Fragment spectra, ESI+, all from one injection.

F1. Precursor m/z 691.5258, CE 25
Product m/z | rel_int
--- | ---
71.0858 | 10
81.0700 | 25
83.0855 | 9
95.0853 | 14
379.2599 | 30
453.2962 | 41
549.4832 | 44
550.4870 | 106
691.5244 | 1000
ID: By mass alone: 95.0853 C7H11+, 83.0855 C6H11+, 81.0700 C6H9+, 71.0858 C5H11+. Formula candidates: C40H71N2O7+ (score 0.34, explains 100%). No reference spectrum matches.

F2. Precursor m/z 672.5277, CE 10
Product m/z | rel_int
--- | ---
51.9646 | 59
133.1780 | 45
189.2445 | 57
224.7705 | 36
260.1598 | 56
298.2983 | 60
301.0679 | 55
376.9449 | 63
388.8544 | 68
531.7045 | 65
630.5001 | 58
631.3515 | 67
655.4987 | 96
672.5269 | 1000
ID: Tentative composition C34H74NO11+. A better scan would help confirm this.

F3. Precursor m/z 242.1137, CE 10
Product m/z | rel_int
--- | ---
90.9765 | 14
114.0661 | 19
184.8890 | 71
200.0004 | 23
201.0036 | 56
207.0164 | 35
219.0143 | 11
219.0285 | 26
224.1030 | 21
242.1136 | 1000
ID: Precursor loses H2O to 224.1030. By mass alone: 114.0661 C4H8N3O+. Formula: undetermined. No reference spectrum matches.

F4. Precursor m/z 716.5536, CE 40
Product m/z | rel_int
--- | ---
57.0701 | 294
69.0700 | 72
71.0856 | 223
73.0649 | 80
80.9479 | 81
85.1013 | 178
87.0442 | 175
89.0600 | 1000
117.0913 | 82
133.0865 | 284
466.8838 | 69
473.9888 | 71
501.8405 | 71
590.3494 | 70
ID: [M+NH4]+ of C36H74O12; a weak lead is CCCCCCCCCCCCCCOCCOCCOCCOCCOCCOCCOCCOCCOCCOCCOCCO or something close to it. (p = 0.54).
Chance of each structure for C36H74O12 [M+NH4]+: 0.54 CCCCCCCCCCCCCCOCCOCCOCCOCCOCCOCCOCCOCCOCCOCCOCCO; 0.46 something else
Peaks: 57.0701: C4H9+; 69.0700: C5H9+; 71.0856: C5H11+; 73.0649: C4H9O+; 85.1013: C6H13+; 87.0442: C4H7O2+; 89.0600: C4H9O2+; 117.0913: C6H13O2+; 133.0865: C6H13O3+

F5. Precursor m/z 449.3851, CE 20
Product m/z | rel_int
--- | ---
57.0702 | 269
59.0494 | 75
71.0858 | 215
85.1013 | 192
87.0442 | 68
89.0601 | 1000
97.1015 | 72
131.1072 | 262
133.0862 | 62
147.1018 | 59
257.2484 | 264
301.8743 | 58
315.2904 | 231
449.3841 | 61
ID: Tentative composition C25H53O6+. A better scan would help confirm this. (p = 0.66).
Chance of each structure for C25H52O6 [M+H]+: 0.18 CCCCCCCCCCCCCCCOCCOCCOCCOCCOCCO; 0.82 something else
Peaks: 57.0702: C4H9+; 59.0494: C3H7O+; 71.0858: C5H11+; 85.1013: C6H13+; 87.0442: C4H7O2+; 97.1015: C7H13+; 131.1072: C7H15O2+; 147.1018: C7H15O3+; 257.2484: C16H33O2+ (loss of C9H20O4); 315.2904: C19H39O3+ (loss of C6H14O3); 449.3841: precursor

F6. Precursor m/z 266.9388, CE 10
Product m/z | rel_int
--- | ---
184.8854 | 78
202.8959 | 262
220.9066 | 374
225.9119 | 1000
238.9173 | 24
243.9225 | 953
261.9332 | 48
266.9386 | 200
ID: Reads as inorganic or metal-containing ion. (p = 0.80).

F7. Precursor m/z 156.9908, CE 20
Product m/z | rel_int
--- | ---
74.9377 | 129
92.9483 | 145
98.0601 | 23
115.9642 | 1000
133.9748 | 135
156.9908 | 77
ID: Reads as inorganic or metal-containing ion. (p = 0.80).

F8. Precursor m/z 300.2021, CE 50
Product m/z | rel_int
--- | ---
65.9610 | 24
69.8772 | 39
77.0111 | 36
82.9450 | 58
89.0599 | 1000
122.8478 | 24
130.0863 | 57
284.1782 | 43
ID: Tentative composition C12H30NO7+. (p = 0.58).
Chance of each structure for C12H26O7 [M+NH4]+: 0.47 Hexaethylene glycol, OCCOCCOCCOCCOCCOCCO; 0.53 something else
Peaks: 89.0599: C4H9O2+

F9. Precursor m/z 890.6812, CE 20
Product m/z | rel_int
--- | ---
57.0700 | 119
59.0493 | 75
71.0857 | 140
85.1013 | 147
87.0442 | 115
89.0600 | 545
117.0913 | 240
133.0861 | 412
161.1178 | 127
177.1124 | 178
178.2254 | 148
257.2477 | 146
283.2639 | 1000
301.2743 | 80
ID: Tentative composition C45H96NO15+. The call may need more than this one scan. (p = 0.60).
Peaks: 57.0700: C4H9+; 59.0493: C3H7O+; 71.0857: C5H11+; 85.1013: C6H13+; 87.0442: C4H7O2+; 89.0600: C4H9O2+; 117.0913: C6H13O2+; 133.0861: C6H13O3+; 161.1178: C8H17O3+; 177.1124: C8H17O4+; 257.2477: C16H33O2+; 283.2639: C18H35O2+; 301.2743: C18H37O3+

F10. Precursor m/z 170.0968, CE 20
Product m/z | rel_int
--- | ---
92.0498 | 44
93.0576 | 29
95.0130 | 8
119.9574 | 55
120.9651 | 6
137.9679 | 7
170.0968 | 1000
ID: Composition C12H12N+; not identified further.

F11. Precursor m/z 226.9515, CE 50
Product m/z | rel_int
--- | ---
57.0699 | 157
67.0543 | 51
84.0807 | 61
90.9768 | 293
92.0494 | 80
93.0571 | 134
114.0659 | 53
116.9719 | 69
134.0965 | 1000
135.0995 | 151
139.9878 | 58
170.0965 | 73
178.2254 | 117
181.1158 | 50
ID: Formula: undetermined. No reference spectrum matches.

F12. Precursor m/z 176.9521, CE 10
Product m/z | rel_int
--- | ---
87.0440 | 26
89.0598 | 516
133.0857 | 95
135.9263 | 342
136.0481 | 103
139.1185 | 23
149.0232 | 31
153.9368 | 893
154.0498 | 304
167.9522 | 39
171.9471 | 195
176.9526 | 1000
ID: Formula: undetermined. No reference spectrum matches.

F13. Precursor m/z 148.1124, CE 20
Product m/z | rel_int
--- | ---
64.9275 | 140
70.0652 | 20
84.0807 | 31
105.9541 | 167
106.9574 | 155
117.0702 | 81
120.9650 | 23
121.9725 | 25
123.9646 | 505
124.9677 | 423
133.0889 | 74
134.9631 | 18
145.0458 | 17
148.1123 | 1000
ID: Tentative composition C10H14N+. The call may need more than this one scan. Much of the strong signal is not assigned to this ion.

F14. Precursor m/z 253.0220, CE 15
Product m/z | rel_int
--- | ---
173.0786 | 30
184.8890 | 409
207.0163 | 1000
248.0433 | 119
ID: Reads as inorganic or metal-containing ion. A better scan would help confirm this. (p = 0.78).

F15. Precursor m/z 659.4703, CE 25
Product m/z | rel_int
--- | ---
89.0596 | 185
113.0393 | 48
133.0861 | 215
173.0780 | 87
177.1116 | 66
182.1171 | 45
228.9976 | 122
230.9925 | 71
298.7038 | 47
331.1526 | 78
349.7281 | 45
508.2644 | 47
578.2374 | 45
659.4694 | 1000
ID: By mass alone: 133.0861 C6H13O3+, 89.0596 C4H9O2+. Commonly read as 133.0861 (polyethylene glycol unit), 89.0596 (polyethylene glycol unit), though other structures fit. Formula: undetermined. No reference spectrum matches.

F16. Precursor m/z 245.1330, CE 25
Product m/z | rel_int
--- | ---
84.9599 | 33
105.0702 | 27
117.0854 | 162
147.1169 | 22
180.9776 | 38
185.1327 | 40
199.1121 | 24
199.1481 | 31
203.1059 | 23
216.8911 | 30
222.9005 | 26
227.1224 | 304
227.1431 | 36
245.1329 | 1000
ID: Precursor loses H2O to 227.1224. Formula: undetermined. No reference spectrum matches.

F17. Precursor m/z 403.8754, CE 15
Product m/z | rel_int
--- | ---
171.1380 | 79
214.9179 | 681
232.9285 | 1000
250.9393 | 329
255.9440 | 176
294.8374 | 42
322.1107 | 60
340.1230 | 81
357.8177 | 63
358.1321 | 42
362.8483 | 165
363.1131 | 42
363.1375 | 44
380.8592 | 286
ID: Reads as inorganic or metal-containing ion. (p = 0.80).

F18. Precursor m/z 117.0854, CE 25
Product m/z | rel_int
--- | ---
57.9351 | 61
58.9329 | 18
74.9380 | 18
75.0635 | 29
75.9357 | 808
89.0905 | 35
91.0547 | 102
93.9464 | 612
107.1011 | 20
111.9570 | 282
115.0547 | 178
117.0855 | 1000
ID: Formula: undetermined. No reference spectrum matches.

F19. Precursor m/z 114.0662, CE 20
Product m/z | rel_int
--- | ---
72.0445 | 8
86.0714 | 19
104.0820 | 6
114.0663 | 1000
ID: [M+H]+ of C4H7N3O, probably Creatinine, CN1CC(=O)NC1=N. (p = 0.71).
Chance of each structure: 0.71 Creatinine, CN1CC(=O)NC1=N as [M+H]+; 0.05 Creatine, CN(CC(=O)O)C(=N)N as [M+H-H2O]+; 0.24 something else
Peaks: 72.0445: C3H6NO+ (loss of CH2N2); 86.0714: C3H8N3+ (loss of CO); 114.0663: precursor

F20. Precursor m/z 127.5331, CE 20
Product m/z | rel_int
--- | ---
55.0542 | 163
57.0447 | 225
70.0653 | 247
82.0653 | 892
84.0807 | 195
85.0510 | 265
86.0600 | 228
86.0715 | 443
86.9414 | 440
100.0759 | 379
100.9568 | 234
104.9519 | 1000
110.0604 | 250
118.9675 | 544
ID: Formula: undetermined. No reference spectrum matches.

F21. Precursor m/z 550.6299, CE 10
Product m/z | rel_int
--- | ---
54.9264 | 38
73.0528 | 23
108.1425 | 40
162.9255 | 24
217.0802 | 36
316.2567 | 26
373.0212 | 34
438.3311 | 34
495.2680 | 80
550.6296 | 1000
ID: Tentative composition C38H80N+. A better scan would help confirm this.

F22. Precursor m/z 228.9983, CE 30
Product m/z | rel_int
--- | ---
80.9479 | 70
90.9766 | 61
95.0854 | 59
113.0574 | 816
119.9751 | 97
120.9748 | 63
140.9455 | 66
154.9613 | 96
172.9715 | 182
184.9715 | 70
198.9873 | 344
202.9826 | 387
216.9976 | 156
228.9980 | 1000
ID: Reads as inorganic or metal-containing ion. (p = 0.80).

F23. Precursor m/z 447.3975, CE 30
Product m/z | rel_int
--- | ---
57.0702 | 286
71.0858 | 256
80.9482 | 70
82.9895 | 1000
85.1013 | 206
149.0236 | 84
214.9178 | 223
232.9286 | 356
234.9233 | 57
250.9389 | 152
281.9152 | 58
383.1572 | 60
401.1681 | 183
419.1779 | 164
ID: By mass alone: 85.1013 C6H13+, 71.0858 C5H11+, 57.0702 C4H9+. Formula: undetermined. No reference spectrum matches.

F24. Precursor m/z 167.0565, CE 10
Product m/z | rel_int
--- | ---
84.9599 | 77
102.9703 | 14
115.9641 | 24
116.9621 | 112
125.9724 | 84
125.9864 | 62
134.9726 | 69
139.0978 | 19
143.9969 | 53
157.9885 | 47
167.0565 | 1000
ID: Tentative composition C6H7N4O2+. The call may need more than this one scan.

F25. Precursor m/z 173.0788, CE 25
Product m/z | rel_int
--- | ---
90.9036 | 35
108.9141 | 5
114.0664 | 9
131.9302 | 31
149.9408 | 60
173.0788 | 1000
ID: Reads as inorganic or metal-containing ion. (p = 0.80).

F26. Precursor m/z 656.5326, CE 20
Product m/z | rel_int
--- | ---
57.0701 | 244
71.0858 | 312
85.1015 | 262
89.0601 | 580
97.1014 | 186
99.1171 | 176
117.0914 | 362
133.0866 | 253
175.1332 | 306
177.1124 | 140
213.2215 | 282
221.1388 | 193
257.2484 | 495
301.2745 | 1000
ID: [M+NH4]+ of C34H70O10; a weak lead is CCCCCCCCCCCCCOCC(C)OCC(C)OCC(C)OCCOCCOCCOCCOCCOCCO or something close to it. (p = 0.51).
Peaks: 57.0701: C4H9+; 71.0858: C5H11+; 85.1015: C6H13+; 97.1014: C7H13+; 99.1171: C7H15+; 117.0914: C6H13O2+; 175.1332: C9H19O3+; 213.2215: C14H29O+; 257.2484: C16H33O2+; 301.2745: C18H37O3+

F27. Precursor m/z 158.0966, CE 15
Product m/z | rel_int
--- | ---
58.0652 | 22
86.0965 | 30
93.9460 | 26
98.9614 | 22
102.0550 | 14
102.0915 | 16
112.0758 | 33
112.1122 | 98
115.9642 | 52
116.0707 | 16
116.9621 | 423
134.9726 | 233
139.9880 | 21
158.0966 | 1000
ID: Formula: undetermined. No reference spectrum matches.

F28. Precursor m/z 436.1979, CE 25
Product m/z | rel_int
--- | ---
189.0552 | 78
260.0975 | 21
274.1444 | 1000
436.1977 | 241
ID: Tentative composition C22H30NO8+. (p = 0.67).
Peaks: 189.0552: C11H9O3+; 274.1444: C16H20NO3+ (loss of C6H10O5); 436.1977: precursor

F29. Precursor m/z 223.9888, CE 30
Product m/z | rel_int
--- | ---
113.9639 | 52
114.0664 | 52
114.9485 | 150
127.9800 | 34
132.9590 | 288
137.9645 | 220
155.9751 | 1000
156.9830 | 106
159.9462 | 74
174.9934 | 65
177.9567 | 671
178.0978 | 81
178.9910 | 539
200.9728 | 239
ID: Reads as inorganic or metal-containing ion. (p = 0.80).

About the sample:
Organism listed for the study: Homo sapiens
Dataset: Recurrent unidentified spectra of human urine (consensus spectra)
